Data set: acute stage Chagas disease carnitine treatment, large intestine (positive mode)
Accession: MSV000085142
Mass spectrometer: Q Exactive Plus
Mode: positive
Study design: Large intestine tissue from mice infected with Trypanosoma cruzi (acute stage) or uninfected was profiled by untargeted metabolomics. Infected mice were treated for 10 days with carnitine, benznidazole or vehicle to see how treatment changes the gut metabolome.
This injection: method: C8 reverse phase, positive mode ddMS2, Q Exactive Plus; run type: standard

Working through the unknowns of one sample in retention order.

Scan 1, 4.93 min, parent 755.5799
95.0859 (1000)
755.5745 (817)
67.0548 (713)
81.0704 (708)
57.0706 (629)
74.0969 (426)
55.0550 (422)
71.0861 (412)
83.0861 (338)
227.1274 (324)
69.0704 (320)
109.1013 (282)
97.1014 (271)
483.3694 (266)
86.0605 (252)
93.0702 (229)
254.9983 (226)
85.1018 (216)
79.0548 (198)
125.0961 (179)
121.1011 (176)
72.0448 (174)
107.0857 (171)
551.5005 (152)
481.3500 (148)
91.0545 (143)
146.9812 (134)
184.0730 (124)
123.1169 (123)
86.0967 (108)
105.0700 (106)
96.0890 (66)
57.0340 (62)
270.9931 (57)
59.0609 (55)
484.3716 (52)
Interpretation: Fragments with one fitting formula: 123.1169 C9H15+, 121.1011 C9H13+, 109.1013 C8H13+, 107.0857 C8H11+, 105.0700 C8H9+, 97.1014 C7H13+, 95.0859 C7H11+, 93.0702 C7H9+, 91.0545 C7H7+, 86.0967 C5H12N+, 86.0605 C4H8NO+, 85.1018 C6H13+, 83.0861 C6H11+, 81.0704 C6H9+, 79.0548 C6H7+, 74.0969 C4H12N+, 72.0448 C3H6NO+, 71.0861 C5H11+, 69.0704 C5H9+, 67.0548 C5H7+, 59.0609 C2H7N2+, 57.0706 C4H9+, 57.0340 C3H5O+, 55.0550 C4H7+. Ranked ion formulas (unconfirmed): C42H79N2O9+ (96% of fragment height). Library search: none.

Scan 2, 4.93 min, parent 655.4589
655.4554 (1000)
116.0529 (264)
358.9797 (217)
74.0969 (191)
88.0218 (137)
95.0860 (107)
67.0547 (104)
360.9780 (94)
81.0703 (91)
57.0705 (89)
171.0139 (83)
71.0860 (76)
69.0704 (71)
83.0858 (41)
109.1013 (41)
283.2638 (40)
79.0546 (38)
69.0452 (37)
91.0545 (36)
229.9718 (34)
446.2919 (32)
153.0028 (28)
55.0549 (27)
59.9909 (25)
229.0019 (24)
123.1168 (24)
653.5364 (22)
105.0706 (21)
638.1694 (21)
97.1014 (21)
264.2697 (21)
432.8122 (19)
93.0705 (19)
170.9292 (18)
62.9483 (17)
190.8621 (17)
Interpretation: Fragments with one fitting formula: 123.1168 C9H15+, 109.1013 C8H13+, 105.0706 C8H9+, 97.1014 C7H13+, 95.0860 C7H11+, 93.0705 C7H9+, 91.0545 C7H7+, 83.0858 C6H11+, 81.0703 C6H9+, 79.0546 C6H7+, 74.0969 C4H12N+, 71.0860 C5H11+, 69.0704 C5H9+, 69.0452 C3H5N2+, 67.0547 C5H7+, 57.0705 C4H9+, 55.0549 C4H7+. No formula scored well. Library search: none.

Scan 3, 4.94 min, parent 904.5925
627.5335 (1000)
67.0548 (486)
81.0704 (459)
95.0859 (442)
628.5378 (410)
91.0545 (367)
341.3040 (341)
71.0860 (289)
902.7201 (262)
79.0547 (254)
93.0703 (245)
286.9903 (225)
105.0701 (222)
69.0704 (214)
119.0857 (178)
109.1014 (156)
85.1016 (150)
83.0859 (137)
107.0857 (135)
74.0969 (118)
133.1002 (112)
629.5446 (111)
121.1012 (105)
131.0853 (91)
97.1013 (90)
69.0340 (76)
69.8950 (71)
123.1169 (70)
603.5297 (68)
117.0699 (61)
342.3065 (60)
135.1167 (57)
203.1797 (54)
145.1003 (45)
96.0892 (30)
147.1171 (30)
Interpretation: Tentative composition C47H87NO13P+. Estimated probability 0.80.
Fragment ions: 67.0548 C5H7+; 69.0340 C4H5O+; 69.0704 C5H9+; 71.0860 C5H11+; 79.0547 C6H7+; 81.0704 C6H9+; 83.0859 C6H11+; 85.1016 C6H13+; 91.0545 C7H7+; 93.0703 C7H9+; 95.0859 C7H11+; 97.1013 C7H13+; 105.0701 C8H9+; 107.0857 C8H11+; 109.1014 C8H13+; 117.0699 C9H9+; 119.0857 C9H11+; 121.1012 C9H13+; 123.1169 C9H15+; 131.0853 C10H11+; 135.1167 C10H15+; 203.1797 C15H23+; 627.5335 C41H71O4+

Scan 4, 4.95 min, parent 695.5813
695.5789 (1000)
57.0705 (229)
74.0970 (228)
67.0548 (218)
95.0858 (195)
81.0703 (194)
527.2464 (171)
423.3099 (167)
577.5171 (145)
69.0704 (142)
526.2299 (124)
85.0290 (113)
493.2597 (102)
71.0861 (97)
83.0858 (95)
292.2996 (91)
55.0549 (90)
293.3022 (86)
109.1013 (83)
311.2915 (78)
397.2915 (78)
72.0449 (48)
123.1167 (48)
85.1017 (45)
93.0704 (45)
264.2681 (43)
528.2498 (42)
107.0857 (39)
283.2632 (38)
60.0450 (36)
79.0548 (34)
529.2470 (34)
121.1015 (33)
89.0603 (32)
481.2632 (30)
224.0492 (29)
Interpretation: Fragments with one fitting formula: 123.1167 C9H15+, 121.1015 C9H13+, 109.1013 C8H13+, 107.0857 C8H11+, 95.0858 C7H11+, 93.0704 C7H9+, 89.0603 C4H9O2+, 85.1017 C6H13+, 85.0290 C4H5O2+, 83.0858 C6H11+, 81.0703 C6H9+, 79.0548 C6H7+, 74.0970 C4H12N+, 72.0449 C3H6NO+, 71.0861 C5H11+, 69.0704 C5H9+, 67.0548 C5H7+, 60.0450 C2H6NO+, 57.0705 C4H9+, 55.0549 C4H7+. No formula scored well. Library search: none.

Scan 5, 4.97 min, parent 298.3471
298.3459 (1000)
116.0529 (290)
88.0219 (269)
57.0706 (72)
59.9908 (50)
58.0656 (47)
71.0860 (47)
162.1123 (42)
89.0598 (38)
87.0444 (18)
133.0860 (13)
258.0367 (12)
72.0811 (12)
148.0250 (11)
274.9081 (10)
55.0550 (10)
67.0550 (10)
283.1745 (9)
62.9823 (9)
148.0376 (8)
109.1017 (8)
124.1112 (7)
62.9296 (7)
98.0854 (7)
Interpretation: Tentative composition C20H44N+. The call may need more than this one scan.

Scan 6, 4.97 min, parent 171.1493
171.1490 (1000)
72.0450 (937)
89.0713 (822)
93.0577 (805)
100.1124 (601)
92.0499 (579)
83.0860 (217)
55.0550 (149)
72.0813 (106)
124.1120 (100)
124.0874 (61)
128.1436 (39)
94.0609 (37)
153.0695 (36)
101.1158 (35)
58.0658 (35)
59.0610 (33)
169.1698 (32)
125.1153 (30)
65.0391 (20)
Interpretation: Ion C9H19N2O+, likely [M+H]+ of C9H18N2O; structure open. Estimated probability 0.78.
Fragment ions: 55.0550 C4H7+; 72.0450 C3H6NO+ (loss of C6H13N); 72.0813 C4H10N+ (loss of C5H9NO); 83.0860 C6H11+ (loss of C3H8N2O); 89.0713 C3H9N2O+ (loss of C6H10); 92.0499 C6H6N+ (loss of C3H13NO); 93.0577 C6H7N+•; 100.1124 C6H14N+ (loss of C3H5NO); 124.1120 C8H14N+ (loss of CH5NO); 128.1436 C8H18N+ (loss of HNCO); 171.1490 C9H19N2O+ (precursor)

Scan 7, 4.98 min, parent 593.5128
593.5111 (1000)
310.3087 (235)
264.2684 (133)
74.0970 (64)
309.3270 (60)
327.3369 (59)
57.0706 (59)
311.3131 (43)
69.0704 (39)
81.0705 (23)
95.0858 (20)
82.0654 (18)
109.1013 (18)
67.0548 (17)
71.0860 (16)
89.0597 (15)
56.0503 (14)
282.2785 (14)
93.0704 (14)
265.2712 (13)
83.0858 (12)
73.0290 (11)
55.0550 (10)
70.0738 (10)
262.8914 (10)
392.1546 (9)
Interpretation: Fragments with one fitting formula: 109.1013 C8H13+, 95.0858 C7H11+, 93.0704 C7H9+, 89.0597 C4H9O2+, 82.0654 C5H8N+, 81.0705 C6H9+, 74.0970 C4H12N+, 71.0860 C5H11+, 69.0704 C5H9+, 67.0548 C5H7+, 57.0706 C4H9+, 56.0503 C3H6N+. No formula scored well. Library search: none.

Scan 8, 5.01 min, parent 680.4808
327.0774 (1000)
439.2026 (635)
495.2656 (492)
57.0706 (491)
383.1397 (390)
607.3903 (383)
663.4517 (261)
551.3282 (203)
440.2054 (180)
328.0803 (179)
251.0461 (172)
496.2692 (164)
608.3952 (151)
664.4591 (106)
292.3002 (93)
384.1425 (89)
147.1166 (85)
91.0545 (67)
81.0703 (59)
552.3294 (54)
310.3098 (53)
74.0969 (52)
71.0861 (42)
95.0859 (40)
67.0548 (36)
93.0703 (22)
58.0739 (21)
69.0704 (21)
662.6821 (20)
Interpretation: Likely Tris(2,4-di-tert-butylphenyl)phosphate, CC(C)(C)c1ccc(OP(=O)(Oc2ccc(C(C)(C)C)cc2C(C)(C)C)Oc2ccc(C(C)(C)C)cc2C(C)(C)C)c(C(C)(C)C)c1 (C42H63O4P, [M+NH4]+). Likely class: Organic phosphoric acids and derivatives. Estimated probability 0.72.
Candidates for C42H63O4P [M+NH4]+, with the chance of each: Tris(2,4-di-tert-butylphenyl)phosphate, CC(C)(C)c1ccc(OP(=O)(Oc2ccc(C(C)(C)C)cc2C(C)(C)C)Oc2ccc(C(C)(C)C)cc2C(C)(C)C)c(C(C)(C)C)c1, p=0.72; none of these, p=0.28
Fragment ions: 57.0706 C4H9+; 71.0861 C5H11+; 81.0703 C6H9+; 91.0545 C7H7+; 147.1166 C11H15+; 292.3002 C20H38N+; 327.0774 C18H16O4P+; 439.2026 C26H32O4P+; 495.2656 C30H40O4P+; 551.3282 C34H48O4P+; 607.3903 C38H56O4P+ (loss of C4H11N)

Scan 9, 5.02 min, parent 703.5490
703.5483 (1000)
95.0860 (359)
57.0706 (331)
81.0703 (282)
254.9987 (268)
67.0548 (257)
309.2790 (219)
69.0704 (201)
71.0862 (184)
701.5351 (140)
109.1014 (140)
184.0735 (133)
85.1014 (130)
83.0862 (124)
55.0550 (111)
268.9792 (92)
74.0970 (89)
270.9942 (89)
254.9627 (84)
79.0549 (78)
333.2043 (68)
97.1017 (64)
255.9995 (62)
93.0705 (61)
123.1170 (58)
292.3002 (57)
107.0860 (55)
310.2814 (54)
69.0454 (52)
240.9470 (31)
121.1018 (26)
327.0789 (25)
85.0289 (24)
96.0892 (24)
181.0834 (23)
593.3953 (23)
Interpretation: Fragments with one fitting formula: 123.1170 C9H15+, 121.1018 C9H13+, 109.1014 C8H13+, 107.0860 C8H11+, 97.1017 C7H13+, 95.0860 C7H11+, 93.0705 C7H9+, 85.1014 C6H13+, 85.0289 C4H5O2+, 83.0862 C6H11+, 81.0703 C6H9+, 79.0549 C6H7+, 74.0970 C4H12N+, 71.0862 C5H11+, 69.0704 C5H9+, 69.0454 C3H5N2+, 67.0548 C5H7+, 57.0706 C4H9+, 55.0550 C4H7+. No formula scored well. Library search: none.

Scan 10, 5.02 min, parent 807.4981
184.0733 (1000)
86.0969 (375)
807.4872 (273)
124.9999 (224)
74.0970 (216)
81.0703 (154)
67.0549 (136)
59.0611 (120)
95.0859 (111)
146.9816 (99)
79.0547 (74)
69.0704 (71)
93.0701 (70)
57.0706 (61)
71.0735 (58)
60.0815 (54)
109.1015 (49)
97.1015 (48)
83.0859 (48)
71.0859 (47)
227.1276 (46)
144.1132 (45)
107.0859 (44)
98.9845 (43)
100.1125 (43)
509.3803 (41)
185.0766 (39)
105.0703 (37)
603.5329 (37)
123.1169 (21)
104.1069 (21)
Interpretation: Fragments with one fitting formula: 95.0859 C7H11+, 93.0701 C7H9+, 86.0969 C5H12N+, 81.0703 C6H9+, 79.0547 C6H7+, 74.0970 C4H12N+, 69.0704 C5H9+, 67.0549 C5H7+, 60.0815 C3H10N+, 59.0611 C2H7N2+, 57.0706 C4H9+. No formula scored well. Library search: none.

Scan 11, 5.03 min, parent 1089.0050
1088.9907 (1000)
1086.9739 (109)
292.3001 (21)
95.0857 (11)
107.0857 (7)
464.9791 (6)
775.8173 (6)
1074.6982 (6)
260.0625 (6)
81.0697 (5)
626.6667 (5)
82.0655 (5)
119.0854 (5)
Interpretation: Fragments with one fitting formula: 107.0857 C8H11+, 95.0857 C7H11+, 81.0697 C6H9+. No formula scored well. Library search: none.

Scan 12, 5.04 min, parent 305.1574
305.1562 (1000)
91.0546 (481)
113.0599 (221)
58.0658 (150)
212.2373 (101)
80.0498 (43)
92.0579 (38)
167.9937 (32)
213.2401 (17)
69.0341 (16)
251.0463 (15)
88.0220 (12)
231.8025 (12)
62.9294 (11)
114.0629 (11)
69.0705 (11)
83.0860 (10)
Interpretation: Fragments with one fitting formula: 113.0599 C6H9O2+, 91.0546 C7H7+, 80.0498 C5H6N+, 58.0658 C3H8N+. Commonly read as 91.0546 (benzyl or tropylium), though other structures fit. No formula scored well. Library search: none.

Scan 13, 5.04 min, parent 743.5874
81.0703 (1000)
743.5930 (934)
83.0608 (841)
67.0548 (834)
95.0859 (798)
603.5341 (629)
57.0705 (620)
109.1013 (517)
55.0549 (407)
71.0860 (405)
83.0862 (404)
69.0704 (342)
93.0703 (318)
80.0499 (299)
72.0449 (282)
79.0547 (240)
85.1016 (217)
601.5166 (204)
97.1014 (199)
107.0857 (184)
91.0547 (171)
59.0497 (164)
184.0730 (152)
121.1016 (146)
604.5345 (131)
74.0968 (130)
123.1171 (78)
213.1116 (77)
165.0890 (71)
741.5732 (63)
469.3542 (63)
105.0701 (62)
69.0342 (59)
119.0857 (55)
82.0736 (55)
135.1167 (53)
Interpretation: Fragments with one fitting formula: 135.1167 C10H15+, 123.1171 C9H15+, 121.1016 C9H13+, 119.0857 C9H11+, 109.1013 C8H13+, 107.0857 C8H11+, 105.0701 C8H9+, 97.1014 C7H13+, 95.0859 C7H11+, 93.0703 C7H9+, 91.0547 C7H7+, 85.1016 C6H13+, 83.0862 C6H11+, 83.0608 C4H7N2+, 81.0703 C6H9+, 80.0499 C5H6N+, 79.0547 C6H7+, 74.0968 C4H12N+, 72.0449 C3H6NO+, 71.0860 C5H11+, 69.0704 C5H9+, 69.0342 C4H5O+, 67.0548 C5H7+, 59.0497 C3H7O+, 57.0705 C4H9+, 55.0549 C4H7+. Commonly read as 91.0547 (benzyl or tropylium), though other structures fit. No formula scored well. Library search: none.

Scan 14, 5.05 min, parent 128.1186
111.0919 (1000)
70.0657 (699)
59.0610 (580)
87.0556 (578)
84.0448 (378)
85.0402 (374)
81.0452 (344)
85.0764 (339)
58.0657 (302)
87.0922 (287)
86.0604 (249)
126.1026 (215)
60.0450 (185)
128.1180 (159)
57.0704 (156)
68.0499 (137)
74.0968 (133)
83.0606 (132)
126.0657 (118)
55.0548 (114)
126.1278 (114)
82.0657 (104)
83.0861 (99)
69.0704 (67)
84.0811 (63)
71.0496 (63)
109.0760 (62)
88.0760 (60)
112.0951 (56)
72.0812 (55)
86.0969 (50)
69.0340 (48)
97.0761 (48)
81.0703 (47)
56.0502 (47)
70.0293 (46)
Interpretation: Ion formula C6H14N3+; adduct and structure open. A better scan would help confirm this. Estimated probability 0.97.
Fragment ions: 55.0548 C4H7+ (loss of C2H7N3); 56.0502 C3H6N+ (loss of C3H8N2); 57.0704 C4H9+ (loss of C2H5N3); 58.0657 C3H8N+ (loss of C3H6N2); 59.0610 C2H7N2+ (loss of C4H7N); 68.0499 C4H6N+ (loss of C2H8N2); 69.0704 C5H9+ (loss of CH5N3); 70.0657 C4H8N+ (loss of C2H6N2); 72.0812 C4H10N+ (loss of C2H4N2); 74.0968 C4H12N+ (loss of C2H2N2); 82.0657 C5H8N+ (loss of CH6N2); 83.0606 C4H7N2+ (loss of C2H7N); 84.0811 C5H10N+ (loss of CH4N2); 85.0764 C4H9N2+ (loss of C2H5N); 86.0969 C5H12N+ (loss of CH2N2); 87.0922 C4H11N2+ (loss of C2H3N); 97.0761 C5H9N2+ (loss of CH5N); 111.0919 C6H11N2+ (loss of NH3); 128.1180 C6H14N3+ (precursor)

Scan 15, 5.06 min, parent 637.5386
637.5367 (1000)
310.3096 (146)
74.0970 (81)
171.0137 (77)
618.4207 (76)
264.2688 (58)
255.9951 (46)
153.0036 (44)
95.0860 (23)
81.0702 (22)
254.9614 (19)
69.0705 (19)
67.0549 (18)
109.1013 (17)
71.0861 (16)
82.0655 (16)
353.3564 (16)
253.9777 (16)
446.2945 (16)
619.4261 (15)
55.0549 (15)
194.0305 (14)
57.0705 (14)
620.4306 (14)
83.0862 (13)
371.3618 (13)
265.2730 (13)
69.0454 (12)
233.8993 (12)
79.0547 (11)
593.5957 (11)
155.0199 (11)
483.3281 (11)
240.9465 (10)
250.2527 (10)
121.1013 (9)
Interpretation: Fragments with one fitting formula: 121.1013 C9H13+, 109.1013 C8H13+, 95.0860 C7H11+, 83.0862 C6H11+, 82.0655 C5H8N+, 81.0702 C6H9+, 79.0547 C6H7+, 74.0970 C4H12N+, 71.0861 C5H11+, 69.0705 C5H9+, 69.0454 C3H5N2+, 67.0549 C5H7+, 57.0705 C4H9+, 55.0549 C4H7+. No formula scored well. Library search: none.

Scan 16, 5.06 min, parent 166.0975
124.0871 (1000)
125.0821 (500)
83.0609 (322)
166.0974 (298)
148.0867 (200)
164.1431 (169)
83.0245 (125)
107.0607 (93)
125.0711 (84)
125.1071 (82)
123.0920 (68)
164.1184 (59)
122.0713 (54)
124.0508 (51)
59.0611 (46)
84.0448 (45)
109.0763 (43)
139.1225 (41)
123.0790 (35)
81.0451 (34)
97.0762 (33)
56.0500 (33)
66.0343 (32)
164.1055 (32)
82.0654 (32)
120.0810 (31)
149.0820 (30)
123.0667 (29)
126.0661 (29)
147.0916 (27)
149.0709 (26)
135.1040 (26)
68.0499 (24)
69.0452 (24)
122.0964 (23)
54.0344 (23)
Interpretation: Ion C8H12N3O+, likely [M+H]+ of C8H11N3O; structure open. Estimated probability 0.86.
Candidates for C8H11N3O [M+H]+, with the chance of each: N-(2,5-dimethylpyrimidin-4-yl)acetamide, CC(=O)Nc1nc(C)ncc1C (in silico), p=0.09; CC(=O)Nc1cnc(C)nc1C (in silico), p=0.04; CC(=O)Nc1nc(C)cnc1C (in silico), p=0.04; none of these, p=0.83
Fragment ions: 59.0611 C2H7N2+; 83.0245 C3H3N2O+ (loss of C5H9N); 83.0609 C4H7N2+ (loss of C4H5NO); 84.0448 C4H6NO+ (loss of C4H6N2); 107.0607 C6H7N2+ (loss of C2H5NO); 109.0763 C6H9N2+ (loss of C2H3NO); 122.0713 C6H8N3+ (loss of C2H4O); 123.0920 C7H11N2+ (loss of HNCO); 124.0508 C5H6N3O+ (loss of C3H6); 124.0871 C6H10N3+ (loss of C2H2O); 125.0711 C6H9N2O+ (loss of C2H3N); 148.0867 C8H10N3+ (loss of H2O); 166.0974 C8H12N3O+ (precursor)
